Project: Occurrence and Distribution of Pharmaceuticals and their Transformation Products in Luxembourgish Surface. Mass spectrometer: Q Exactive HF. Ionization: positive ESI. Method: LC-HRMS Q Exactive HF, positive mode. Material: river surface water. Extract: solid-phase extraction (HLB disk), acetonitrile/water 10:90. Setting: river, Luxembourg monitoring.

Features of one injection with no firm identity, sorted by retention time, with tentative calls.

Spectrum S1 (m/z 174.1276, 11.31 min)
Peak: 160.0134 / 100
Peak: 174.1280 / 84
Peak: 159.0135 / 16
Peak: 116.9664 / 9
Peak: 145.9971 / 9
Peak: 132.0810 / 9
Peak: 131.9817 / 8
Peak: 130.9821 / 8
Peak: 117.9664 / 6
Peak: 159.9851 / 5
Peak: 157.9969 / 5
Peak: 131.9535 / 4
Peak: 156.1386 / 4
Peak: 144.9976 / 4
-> Ion formula probably C12H16N+. This ion alone may not settle the call. Some main peaks are unassigned, so the spectrum may be mixed.

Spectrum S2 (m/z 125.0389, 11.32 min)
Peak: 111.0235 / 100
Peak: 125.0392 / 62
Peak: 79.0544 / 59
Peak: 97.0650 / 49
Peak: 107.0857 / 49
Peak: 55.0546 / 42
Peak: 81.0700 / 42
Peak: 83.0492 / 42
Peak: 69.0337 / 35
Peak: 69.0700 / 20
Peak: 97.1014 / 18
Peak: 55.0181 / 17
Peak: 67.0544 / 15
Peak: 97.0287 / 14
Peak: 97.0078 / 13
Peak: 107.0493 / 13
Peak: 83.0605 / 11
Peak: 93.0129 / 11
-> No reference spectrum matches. No formula scored well. Losses from the precursor: C2H4 to 97.0078, CH4O to 93.0129.

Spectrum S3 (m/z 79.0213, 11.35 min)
Peak: 79.0213 / 100 "C2H7OS+ (precursor)"
Peak: 63.9979 / 63
Peak: 61.0108 / 21 "C2H5S+ (H2O lost)"
Peak: 62.0187 / 5
Peak: 62.9901 / 2
-> Dimethyl sulfoxide, C[S+](C)[O-]; C2H6OS, [M+H]+. No standard was run. Estimated probability 0.90.
Chance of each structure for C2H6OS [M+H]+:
  Dimethyl sulfoxide, C[S+](C)[O-] (0.90)
  none of these (0.10)

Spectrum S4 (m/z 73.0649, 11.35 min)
Peak: 55.0545 / 100 "C4H7+ (H2O lost)"
Peak: 73.0649 / 65 "C4H9O+ (precursor)"
Peak: 58.0415 / 4
-> Ion C4H9O+, likely [M+H]+ of C4H8O; structure open. Class: Organooxygen compounds. Estimated probability 0.95.
Chance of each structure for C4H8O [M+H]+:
  Butanone, CCC(C)=O (0.47)
  2-methylpropanal, CC(C)C=O (0.11)
  none of these (0.42)

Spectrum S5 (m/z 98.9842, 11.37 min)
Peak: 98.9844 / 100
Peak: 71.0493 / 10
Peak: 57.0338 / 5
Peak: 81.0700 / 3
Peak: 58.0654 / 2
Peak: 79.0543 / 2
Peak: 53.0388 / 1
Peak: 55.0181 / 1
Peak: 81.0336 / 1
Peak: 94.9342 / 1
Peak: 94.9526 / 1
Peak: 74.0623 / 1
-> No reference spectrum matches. No formula scored well.

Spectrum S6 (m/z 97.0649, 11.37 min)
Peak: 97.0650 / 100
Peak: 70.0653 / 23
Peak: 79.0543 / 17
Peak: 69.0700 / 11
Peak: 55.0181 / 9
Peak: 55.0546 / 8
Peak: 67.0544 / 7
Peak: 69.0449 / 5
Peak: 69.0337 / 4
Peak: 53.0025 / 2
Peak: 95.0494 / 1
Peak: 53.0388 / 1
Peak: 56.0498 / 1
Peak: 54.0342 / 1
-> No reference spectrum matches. No formula scored well. Losses from the precursor: H2O to 79.0543, CO to 69.0700, C2H2O to 55.0546, C3H6 to 55.0181. By mass alone: 95.0494 C6H7O+, 79.0543 C6H7+, 69.0700 C5H9+, 69.0449 C3H5N2+, 69.0337 C4H5O+, 67.0544 C5H7+, 55.0546 C4H7+, 55.0181 C3H3O+.

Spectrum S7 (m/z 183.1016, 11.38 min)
Peak: 183.1018 / 100 "C10H15O3+ (precursor)"
Peak: 137.0964 / 52 "C9H13O+ (CH2O2 lost)"
Peak: 137.0155 / 46
Peak: 123.0806 / 42 "C8H11O+ (C2H4O2 lost)"
Peak: 165.0912 / 41 "C10H13O2+ (H2O lost)"
Peak: 141.0104 / 37
Peak: 99.0443 / 32 "C5H7O2+ (C5H8O lost)"
Peak: 95.0857 / 28 "C7H11+ (C3H4O3 lost)"
Peak: 101.1075 / 25
Peak: 109.1016 / 16 "C8H13+ (C2H2O3 lost)"
Peak: 150.9513 / 13
Peak: 165.0107 / 13
Peak: 119.0857 / 13 "C9H11+ (CH2O2 + H2O lost)"
Peak: 109.0649 / 12 "C7H9O+ (C3H6O2 lost)"
Peak: 147.0807 / 12 "C10H11O+ (2 H2O lost)"
Peak: 155.0260 / 12
Peak: 113.0156 / 12
Peak: 98.9843 / 11
-> Ion C10H15O3+, likely [M+H]+ of C10H14O3; structure open. Estimated probability 0.81.

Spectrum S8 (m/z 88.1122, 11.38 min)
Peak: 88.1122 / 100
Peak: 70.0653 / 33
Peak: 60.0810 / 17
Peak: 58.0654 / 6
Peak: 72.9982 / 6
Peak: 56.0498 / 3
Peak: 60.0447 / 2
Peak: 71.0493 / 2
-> Ion C5H14N+, likely [M+H]+ of C5H13N; structure open.

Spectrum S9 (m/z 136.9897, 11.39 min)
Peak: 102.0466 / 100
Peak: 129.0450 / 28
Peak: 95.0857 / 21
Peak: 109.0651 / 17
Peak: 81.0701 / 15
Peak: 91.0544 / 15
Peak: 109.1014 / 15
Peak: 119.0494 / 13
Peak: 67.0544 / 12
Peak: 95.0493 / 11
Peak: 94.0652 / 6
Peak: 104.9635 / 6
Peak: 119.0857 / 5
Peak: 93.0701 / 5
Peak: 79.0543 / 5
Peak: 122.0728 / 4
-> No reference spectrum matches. No formula scored well.

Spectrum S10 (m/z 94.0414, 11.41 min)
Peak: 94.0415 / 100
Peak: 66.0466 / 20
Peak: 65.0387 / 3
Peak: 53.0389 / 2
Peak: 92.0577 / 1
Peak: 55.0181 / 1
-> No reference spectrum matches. No formula scored well. Losses from the precursor: CO to 66.0466. By mass alone: 65.0387 C5H5+, 53.0389 C4H5+.

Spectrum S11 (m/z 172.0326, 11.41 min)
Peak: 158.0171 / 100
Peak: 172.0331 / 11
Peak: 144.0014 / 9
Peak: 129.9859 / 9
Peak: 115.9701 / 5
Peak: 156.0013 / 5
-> Reads as metal adduct ion. Estimated probability 0.56.

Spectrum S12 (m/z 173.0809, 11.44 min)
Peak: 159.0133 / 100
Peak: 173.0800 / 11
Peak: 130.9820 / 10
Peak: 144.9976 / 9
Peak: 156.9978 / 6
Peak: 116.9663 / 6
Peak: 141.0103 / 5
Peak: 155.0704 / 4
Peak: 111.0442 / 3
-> Composition C8H13O4+; not identified further. May be an in-source fragment. Some main peaks are unassigned, so the spectrum may be mixed.

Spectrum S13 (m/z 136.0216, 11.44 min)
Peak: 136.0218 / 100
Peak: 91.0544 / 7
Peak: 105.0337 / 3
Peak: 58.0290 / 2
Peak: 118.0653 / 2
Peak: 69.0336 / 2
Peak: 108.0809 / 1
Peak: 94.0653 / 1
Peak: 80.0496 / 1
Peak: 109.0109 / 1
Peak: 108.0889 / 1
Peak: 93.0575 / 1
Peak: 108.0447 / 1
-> Ion formula probably C7H6NS+.

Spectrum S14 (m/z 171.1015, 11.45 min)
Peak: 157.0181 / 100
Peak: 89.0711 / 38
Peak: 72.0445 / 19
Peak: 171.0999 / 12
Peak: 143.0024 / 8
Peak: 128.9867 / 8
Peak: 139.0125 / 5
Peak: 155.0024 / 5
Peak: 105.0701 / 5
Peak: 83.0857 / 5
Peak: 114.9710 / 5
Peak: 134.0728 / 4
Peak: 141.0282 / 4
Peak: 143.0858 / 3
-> Composition C9H15O3+; not identified further. This scan alone may not settle the call. Some main peaks are unassigned, so the spectrum may be mixed.

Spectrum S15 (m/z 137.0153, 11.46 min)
Peak: 137.0154 / 100 "C8H6Cl+ (precursor)"
Peak: 102.0465 / 67 "C8H6+•"
Peak: 129.0448 / 18
Peak: 119.0493 / 7
Peak: 91.0544 / 5
-> Ion formula probably C8H6Cl+. Estimated probability 0.50.

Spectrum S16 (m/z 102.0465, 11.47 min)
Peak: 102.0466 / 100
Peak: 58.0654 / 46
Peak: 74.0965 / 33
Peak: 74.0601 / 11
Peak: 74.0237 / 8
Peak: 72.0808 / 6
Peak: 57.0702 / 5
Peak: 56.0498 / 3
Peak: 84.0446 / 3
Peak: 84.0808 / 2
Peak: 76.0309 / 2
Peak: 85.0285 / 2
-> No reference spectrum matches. No formula scored well.

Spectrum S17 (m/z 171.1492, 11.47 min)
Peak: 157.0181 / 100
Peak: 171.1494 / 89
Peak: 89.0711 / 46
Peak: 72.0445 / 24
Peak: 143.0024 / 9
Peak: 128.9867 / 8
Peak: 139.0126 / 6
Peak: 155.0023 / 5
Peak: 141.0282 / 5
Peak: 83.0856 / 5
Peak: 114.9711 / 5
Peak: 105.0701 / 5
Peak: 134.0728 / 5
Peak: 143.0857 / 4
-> Ion formula probably C9H19N2O+.

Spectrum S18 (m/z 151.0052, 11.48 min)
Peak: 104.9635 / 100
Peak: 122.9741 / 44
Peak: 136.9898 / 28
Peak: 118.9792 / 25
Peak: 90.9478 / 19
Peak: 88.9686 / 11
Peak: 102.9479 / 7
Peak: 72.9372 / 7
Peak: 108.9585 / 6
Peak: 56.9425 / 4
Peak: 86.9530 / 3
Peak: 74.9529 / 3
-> Reads as inorganic or metal-containing ion. Estimated probability 0.80.

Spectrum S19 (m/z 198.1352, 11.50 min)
Peak: 198.1353 / 100 "C8H16N5O+ (precursor)"
Peak: 156.0883 / 22 "C5H10N5O+ (C3H6 lost)"
Peak: 98.0966 / 3 "C6H12N+"
Peak: 116.1071 / 3 "C6H14NO+ (C2H2N4 lost)"
Peak: 85.0649 / 3 "C5H9O+"
Peak: 114.0664 / 2 "C4H8N3O+ (C4H8N2 lost)"
Peak: 140.0731 / 2
Peak: 128.0818 / 1 "C5H10N3O+ (C3H6N2 lost)"
Peak: 86.0350 / 1
Peak: 180.1748 / 1
Peak: 83.0857 / 1
Peak: 180.0638 / 1
Peak: 180.1023 / 1
Peak: 138.0189 / 1
Peak: 166.0137 / 1
-> Likely Atrazine-2-hydroxy, CCNc1nc(O)nc(NC(C)C)n1 (C8H15N5O, [M+H]+). Class: Triazines. Estimated probability 0.80.
Chance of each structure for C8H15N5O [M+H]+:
  Atrazine-2-hydroxy, CCNc1nc(O)nc(NC(C)C)n1 (0.80)
  none of these (0.20)

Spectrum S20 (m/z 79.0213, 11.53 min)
Peak: 79.0213 / 100 "C2H7OS+ (precursor)"
Peak: 63.9979 / 64
Peak: 61.0109 / 22 "C2H5S+ (H2O lost)"
Peak: 62.0187 / 5
Peak: 62.9901 / 2
-> Dimethyl sulfoxide, C[S+](C)[O-]; C2H6OS, [M+H]+. No standard was run. Estimated probability 0.90.
Chance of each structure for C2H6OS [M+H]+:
  Dimethyl sulfoxide, C[S+](C)[O-] (0.90)
  none of these (0.10)

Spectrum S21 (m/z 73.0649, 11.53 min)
Peak: 55.0545 / 100 "C4H7+ (H2O lost)"
Peak: 73.0649 / 62 "C4H9O+ (precursor)"
Peak: 58.0416 / 3
Peak: 53.0389 / 3
-> Ion C4H9O+, likely [M+H]+ of C4H8O; structure open. Class: Organooxygen compounds. Estimated probability 0.95.
Chance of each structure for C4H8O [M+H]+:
  Butanone, CCC(C)=O (0.47)
  2-methylpropanal, CC(C)C=O (0.11)
  none of these (0.42)

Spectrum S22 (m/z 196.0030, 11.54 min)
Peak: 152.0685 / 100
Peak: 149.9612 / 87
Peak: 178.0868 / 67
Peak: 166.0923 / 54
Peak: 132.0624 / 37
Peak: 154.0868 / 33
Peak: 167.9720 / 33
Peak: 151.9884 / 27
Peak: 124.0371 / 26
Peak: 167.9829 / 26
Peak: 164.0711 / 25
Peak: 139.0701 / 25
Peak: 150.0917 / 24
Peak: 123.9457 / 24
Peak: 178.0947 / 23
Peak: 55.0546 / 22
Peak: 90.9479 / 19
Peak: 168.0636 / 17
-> Reads as iron adduct ion (FeC4H12O5+). This scan alone may not settle the call. Estimated probability 0.95.

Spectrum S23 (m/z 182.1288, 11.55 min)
Peak: 182.1290 / 100 "C9H16N3O+ (precursor)"
Peak: 98.0966 / 32 "C6H12N+ (C3H4N2O lost)"
Peak: 112.1123 / 23 "C7H14N+ (C2H2N2O lost)"
Peak: 154.1341 / 10 "C8H16N3+ (CO lost)"
Peak: 150.0269 / 9
Peak: 164.0425 / 6
Peak: 154.0418 / 4
Peak: 159.0130 / 3
Peak: 164.0707 / 3
Peak: 137.0155 / 3
Peak: 100.1123 / 2 "C6H14N+ (C3H2N2O lost)"
Peak: 83.0856 / 2 "C6H11+ (C3H5N3O lost)"
Peak: 84.0810 / 2 "C5H10N+ (C4H6N2O lost)"
Peak: 140.0707 / 2
Peak: 81.0700 / 2 "C6H9+"
Peak: 165.0104 / 2
Peak: 90.9478 / 2
Peak: 136.0758 / 2 "C8H10NO+ (CH6N2 lost)"
-> Ion C9H16N3O+, likely [M+H]+ of C9H15N3O; structure open. Estimated probability 0.87.
Chance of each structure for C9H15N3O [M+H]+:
  2-amino-1-methyl-1,3-diazaspiro[4.5]dec-2-en-4-one, CN1C(N)=NC(=O)C12CCCCC2 (0.12)
  9-methyl-2-methylimino-1,3-diazaspiro[4.4]nonan-4-one, CN=C1NC(=O)C2(CCCC2C)N1 (0.08)
  CN1C(=O)C2(CCCCC2)N=C1N (in silico) (0.03)
  none of these (0.77)

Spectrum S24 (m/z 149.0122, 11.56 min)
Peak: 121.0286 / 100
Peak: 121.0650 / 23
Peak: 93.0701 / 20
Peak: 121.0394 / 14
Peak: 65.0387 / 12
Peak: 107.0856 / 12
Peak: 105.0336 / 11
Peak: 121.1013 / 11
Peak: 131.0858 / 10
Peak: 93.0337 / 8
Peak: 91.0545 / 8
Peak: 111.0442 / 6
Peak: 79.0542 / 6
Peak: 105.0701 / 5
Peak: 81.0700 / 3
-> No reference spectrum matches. No formula scored well.

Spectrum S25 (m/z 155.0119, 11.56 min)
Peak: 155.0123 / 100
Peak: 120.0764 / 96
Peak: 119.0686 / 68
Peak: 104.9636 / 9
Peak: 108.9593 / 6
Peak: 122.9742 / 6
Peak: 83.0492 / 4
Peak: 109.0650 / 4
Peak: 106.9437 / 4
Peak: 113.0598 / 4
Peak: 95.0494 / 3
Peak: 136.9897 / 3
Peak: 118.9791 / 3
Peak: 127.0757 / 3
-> Reads as iron adduct ion (FeCH11N2O3+). This scan alone may not settle the call. Estimated probability 0.95.
